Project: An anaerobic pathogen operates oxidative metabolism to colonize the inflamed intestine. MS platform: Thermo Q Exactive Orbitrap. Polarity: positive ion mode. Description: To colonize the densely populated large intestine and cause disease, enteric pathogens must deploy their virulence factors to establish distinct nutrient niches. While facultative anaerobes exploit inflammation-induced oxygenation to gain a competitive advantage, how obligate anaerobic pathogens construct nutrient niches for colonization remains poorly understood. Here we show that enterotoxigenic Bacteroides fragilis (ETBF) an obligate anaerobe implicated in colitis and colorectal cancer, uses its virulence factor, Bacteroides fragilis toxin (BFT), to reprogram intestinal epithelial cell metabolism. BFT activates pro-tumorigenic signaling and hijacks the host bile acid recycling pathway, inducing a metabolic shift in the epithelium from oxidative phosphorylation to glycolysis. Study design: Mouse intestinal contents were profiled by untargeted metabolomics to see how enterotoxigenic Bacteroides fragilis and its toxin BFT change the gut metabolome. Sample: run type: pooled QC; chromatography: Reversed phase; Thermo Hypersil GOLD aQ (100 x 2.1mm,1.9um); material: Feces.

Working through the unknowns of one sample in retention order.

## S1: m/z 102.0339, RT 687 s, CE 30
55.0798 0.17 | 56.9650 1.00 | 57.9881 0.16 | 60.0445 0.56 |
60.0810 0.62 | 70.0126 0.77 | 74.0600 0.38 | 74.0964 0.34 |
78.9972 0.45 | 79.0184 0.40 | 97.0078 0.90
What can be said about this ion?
Unknown. The spectrum may be mixed.

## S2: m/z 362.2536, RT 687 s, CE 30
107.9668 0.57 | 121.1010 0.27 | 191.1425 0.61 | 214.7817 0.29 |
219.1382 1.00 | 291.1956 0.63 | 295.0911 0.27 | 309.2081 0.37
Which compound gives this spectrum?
Composition C18H36NO6+; not identified further. A better scan would help confirm this. Some main peaks are unassigned, so the spectrum may be mixed.

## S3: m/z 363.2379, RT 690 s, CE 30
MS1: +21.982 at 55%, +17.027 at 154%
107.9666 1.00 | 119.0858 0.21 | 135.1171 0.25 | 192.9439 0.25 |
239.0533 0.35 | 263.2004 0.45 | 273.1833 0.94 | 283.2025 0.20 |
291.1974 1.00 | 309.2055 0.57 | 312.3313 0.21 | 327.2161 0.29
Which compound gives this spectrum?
Composition C18H35O7+; not identified further. A better scan would help confirm this.
